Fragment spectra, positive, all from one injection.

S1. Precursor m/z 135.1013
{"mz_values": [73.065,74.068,89.060,117.091], "intensity_values": [100,3,25,2], "label": ["C4H9O+ (piece *CCOCC)","","C4H9O2+ loss of C2H6O",""]}
Call: [M+H]+ of C6H14O3, probably 2-(2-Ethoxyethoxy)ethanol, CCOCCOCCO. Class: Organooxygen compounds. It comes off at 790 s.
Chance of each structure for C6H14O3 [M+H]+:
  2-(2-Ethoxyethoxy)ethanol, CCOCCOCCO 80%
  something else 20%

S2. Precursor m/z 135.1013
{"mz_values": [73.065,74.068,89.060], "intensity_values": [100,3,24], "label": ["C4H9O+ (piece *CCOCC)","","C4H9O2+ loss of C2H6O"]}
Call: [M+H]+ of C6H14O3, probably 2-(2-Ethoxyethoxy)ethanol, CCOCCOCCO. It comes off at 812 s.
Chance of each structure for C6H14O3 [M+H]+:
  2-(2-Ethoxyethoxy)ethanol, CCOCCOCCO 80%
  something else 20%

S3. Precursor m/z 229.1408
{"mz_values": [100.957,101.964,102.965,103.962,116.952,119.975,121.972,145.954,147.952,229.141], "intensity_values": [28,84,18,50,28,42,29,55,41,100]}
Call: Likely inorganic or metal-containing ion. It comes off at 857 s.

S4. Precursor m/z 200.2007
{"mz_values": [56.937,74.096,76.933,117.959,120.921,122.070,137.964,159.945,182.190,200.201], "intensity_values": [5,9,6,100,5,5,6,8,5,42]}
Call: Likely inorganic or metal-containing ion. It comes off at 851 s.

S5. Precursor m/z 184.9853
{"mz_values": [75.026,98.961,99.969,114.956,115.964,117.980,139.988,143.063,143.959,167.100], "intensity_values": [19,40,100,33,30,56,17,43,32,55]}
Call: Likely inorganic or metal-containing ion. A better scan would help confirm this. It comes off at 853 s.

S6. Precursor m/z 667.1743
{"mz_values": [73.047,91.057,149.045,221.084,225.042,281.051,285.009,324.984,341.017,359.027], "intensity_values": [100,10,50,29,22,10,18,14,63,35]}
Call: Likely siloxane background ion. It comes off at 797 s.

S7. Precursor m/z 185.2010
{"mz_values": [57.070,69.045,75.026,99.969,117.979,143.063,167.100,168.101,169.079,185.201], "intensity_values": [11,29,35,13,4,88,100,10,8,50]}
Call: By mass alone: 57.070 C4H9+. It comes off at 847 s.

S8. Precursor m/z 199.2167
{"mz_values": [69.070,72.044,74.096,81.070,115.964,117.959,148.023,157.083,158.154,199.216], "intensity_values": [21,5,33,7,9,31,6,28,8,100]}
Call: Composition C12H27N2+; not identified further. It comes off at 848 s.

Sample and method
Listed for the study as a whole: Aspergillaceae sp., Meruliaceae sp.
MS platform: Q Exactive Plus
Run details: material: surface swab of wetted wood coupon (microbial growth); extract: ethanol swab extract; method: reverse phase LC-MS/MS, Q Exactive Plus
Dataset: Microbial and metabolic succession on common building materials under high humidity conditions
